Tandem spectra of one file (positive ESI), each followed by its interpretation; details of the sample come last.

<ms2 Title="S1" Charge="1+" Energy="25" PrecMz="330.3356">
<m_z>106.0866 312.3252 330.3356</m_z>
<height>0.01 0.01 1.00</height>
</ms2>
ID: Composition C20H44NO2+; not identified further. A better scan would help confirm this. tR 111 s.

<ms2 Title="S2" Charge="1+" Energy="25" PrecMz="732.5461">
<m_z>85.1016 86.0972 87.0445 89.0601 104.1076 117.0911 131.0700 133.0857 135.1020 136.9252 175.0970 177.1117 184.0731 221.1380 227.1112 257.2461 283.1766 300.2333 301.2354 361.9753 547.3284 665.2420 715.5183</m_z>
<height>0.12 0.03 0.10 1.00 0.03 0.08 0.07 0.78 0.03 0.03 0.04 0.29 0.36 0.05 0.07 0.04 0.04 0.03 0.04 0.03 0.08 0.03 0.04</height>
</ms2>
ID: Small ions: 89.0601 C4H9O2+, 87.0445 C4H7O2+, 85.1016 C6H13+. Possible markers: 89.0601 (polyethylene glycol unit). tR 113 s.

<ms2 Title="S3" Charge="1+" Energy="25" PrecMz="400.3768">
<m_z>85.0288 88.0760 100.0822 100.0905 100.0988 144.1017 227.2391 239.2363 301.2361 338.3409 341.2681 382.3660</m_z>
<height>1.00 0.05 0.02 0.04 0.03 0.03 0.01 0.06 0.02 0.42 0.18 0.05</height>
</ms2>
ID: Formula candidates: C24H50NO3+ (55% of fragment height). Top candidate: [M+H]+ of C24H49NO3. Assuming C24H50NO3+: fragment formulas: 338.3409 C22H44NO+, 88.0760 C4H10NO+, 85.0288 C4H5O2+. tR 115 s.

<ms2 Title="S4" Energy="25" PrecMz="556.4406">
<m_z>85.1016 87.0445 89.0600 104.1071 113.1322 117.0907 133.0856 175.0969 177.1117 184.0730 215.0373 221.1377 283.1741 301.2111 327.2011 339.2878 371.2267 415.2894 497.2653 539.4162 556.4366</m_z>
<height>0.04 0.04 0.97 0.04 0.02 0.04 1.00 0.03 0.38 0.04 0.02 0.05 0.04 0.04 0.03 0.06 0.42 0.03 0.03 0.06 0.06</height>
<assignment>"" "" "C4H9O2+" "" "" "" "C6H13O3+" "" "C8H17O4+" "" "" "" "" "" "" "" "C16H35O9+ (loss of C12H27N)" "" "" "C28H59O9+ (loss of NH3)" "C28H62NO9+ (precursor)"</assignment>
</ms2>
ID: Tentatively Octaethylene glycol monododecyl ether, CCCCCCCCCCCCOCCOCCOCCOCCOCCOCCOCCOCCO or a related isomer (C28H58O9, [M+NH4]+). Class: Organooxygen compounds. tR 115 s.
Candidates for C28H58O9 [M+NH4]+, with the chance of each: 62% Octaethylene glycol monododecyl ether, CCCCCCCCCCCCOCCOCCOCCOCCOCCOCCOCCOCCO; 38% none of these

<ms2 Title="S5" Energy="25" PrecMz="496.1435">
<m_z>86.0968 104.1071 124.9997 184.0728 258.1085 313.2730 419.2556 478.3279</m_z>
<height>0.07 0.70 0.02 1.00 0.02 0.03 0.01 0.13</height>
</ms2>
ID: Formula candidates: C20H27NNaO12+ (78% of fragment height). Small ions: 104.1071 C5H14NO+, 86.0968 C5H12N+. Possible markers: 104.1071 (choline). The spectrum may be mixed. tR 116 s.

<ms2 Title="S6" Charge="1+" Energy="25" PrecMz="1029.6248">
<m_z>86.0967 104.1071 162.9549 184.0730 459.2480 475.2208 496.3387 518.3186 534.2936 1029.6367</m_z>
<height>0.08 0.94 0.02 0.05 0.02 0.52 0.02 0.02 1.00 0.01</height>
<assignment>"C5H12N+" "C5H14NO+" "" "" "" "" "" "" "" "C48H100KN2O14P2+ (precursor)"</assignment>
</ms2>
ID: Composition C48H100KN2O14P2+; not identified further. This ion alone may not settle the call. tR 116 s.

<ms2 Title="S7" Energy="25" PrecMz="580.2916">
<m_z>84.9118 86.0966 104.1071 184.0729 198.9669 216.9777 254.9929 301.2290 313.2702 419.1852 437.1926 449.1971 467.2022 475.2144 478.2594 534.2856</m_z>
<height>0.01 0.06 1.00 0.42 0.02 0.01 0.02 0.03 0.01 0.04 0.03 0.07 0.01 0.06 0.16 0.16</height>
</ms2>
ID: Small ions: 104.1071 C5H14NO+, 86.0966 C5H12N+. Possible markers: 104.1071 (choline). tR 117 s.

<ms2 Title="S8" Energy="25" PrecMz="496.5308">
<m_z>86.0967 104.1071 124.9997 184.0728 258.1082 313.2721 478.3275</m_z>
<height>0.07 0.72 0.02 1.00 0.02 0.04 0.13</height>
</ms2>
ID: Small ions: 104.1071 C5H14NO+, 86.0967 C5H12N+. Possible markers: 104.1071 (choline). The spectrum may be mixed. tR 117 s.

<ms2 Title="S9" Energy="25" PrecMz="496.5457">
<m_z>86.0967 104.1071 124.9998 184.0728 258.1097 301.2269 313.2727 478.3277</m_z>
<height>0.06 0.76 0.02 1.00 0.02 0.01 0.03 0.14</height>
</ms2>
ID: Small ions: 104.1071 C5H14NO+, 86.0967 C5H12N+. Possible markers: 104.1071 (choline). The spectrum may be mixed. tR 119 s.

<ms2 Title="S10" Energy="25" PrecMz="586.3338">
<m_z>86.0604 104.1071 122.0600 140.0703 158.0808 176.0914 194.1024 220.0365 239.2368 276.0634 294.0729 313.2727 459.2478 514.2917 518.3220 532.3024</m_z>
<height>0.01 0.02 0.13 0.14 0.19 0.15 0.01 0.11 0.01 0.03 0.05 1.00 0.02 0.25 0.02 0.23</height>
<assignment>"" "" "C7H8NO+" "C7H10NO2+" "C7H12NO3+" "C7H14NO4+" "" "C7H11NO5P+" "" "" "" "" "" "" "" ""</assignment>
</ms2>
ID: Ion C26H53NO11P+, likely [M+H]+ of C26H52NO11P; structure open. Class: Glycerophospholipids. tR 119 s.

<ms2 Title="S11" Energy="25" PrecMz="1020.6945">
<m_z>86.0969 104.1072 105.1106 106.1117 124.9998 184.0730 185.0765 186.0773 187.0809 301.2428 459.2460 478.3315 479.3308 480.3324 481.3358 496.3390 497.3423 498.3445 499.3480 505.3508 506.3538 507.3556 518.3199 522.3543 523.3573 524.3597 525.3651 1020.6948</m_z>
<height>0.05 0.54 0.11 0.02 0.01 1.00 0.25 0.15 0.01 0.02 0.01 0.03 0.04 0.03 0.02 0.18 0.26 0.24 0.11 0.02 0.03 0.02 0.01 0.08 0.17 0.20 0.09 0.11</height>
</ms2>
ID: Small ions: 104.1072 C5H14NO+, 86.0969 C5H12N+. Possible markers: 104.1072 (choline). tR 120 s.

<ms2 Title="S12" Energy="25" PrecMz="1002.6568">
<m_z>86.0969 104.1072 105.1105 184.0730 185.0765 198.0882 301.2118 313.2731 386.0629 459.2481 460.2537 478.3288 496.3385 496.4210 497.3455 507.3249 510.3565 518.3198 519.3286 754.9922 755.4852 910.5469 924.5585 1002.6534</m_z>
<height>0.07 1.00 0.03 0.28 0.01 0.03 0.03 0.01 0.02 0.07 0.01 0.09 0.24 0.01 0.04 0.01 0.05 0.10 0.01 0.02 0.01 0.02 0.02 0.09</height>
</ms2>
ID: Small ions: 104.1072 C5H14NO+, 86.0969 C5H12N+. Possible markers: 104.1072 (choline). tR 120 s.

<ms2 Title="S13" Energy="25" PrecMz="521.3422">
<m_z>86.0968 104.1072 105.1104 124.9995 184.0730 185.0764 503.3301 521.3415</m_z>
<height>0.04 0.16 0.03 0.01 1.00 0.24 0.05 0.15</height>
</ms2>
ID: Likely the lipid LPC 18:2 (C26H50NO7P, [M+H]+). The selected precursor is its M+1 isotope peak. tR 121 s.

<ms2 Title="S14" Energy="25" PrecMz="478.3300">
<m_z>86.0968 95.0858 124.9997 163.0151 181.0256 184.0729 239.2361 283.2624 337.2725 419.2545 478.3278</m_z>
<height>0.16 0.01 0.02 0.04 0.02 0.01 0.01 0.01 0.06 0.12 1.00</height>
<assignment>"C5H12N+" "C7H11+" "C2H6O4P+" "C5H8O4P+" "C5H10O5P+" "C5H15NO4P+" "" "C18H35O2+ (loss of C6H14NO4P)" "" "" "C24H49NO6P+ (precursor)"</assignment>
</ms2>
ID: Composition C24H49NO6P+; not identified further. Class: Glycerophospholipids. tR 122 s.

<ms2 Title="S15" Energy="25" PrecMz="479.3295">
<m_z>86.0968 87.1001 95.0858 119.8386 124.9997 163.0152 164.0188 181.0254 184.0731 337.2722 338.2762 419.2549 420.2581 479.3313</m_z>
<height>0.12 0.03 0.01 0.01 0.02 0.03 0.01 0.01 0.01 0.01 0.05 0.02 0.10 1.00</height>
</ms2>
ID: Tentative composition C24H49NO6P+. The selected precursor is its M+1 isotope peak. tR 122 s.

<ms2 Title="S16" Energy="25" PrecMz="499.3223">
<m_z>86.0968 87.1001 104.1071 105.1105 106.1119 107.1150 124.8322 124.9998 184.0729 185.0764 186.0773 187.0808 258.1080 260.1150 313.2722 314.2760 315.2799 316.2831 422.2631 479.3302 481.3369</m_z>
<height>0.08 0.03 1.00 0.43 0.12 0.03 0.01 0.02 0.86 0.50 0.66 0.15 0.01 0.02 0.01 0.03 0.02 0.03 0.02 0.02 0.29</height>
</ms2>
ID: Small ions: 104.1071 C5H14NO+, 86.0968 C5H12N+. Possible markers: 104.1071 (choline). The spectrum may be mixed. tR 123 s.

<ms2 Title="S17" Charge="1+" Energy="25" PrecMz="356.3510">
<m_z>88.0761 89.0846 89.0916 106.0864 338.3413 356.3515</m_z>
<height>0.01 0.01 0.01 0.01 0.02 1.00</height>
<assignment>"C4H10NO+" "" "" "C4H12NO2+" "C22H44NO+ (loss of H2O)" "C22H46NO2+ (precursor)"</assignment>
</ms2>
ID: Tentative composition C22H46NO2+. tR 124 s.
Candidates, with the chance of each: 14% n-oleyldiethanolamine, CCCCCCCCC=CCCCCCCCCN(CCO)CCO as [M+H]+; 5% 16-cyclohexylhexadecanoic acid, O=C(O)CCCCCCCCCCCCCCCC1CCCCC1 as [M+NH4]+; 81% none of these

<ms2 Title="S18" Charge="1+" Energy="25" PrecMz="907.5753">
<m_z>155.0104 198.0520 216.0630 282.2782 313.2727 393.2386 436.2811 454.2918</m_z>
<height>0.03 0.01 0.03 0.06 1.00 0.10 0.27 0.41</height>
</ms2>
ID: Composition C42H89N2O14P2+; not identified further. tR 124 s.

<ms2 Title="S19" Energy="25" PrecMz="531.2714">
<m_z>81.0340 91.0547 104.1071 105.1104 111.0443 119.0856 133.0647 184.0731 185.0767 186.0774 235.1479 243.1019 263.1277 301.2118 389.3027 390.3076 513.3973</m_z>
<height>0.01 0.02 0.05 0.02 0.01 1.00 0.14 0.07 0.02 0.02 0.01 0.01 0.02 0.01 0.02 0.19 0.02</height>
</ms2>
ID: Formula candidates: C25H43N2O8S+ (93% of fragment height). Small ions: 119.0856 C9H11+, 104.1071 C5H14NO+. tR 125 s.

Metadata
Organism: Mus musculus
Mass spectrometer: Thermo Q Exactive Plus Orbitrap
Sample: genotype: wild type; material: liver; treatment: 24 h fasting, no NAC; method: positive mode, reversed phase C18; chromatography: Reversed phase; ACQUITY UPLC CSH C18 (100 x 2.1mm,1.7um)
Data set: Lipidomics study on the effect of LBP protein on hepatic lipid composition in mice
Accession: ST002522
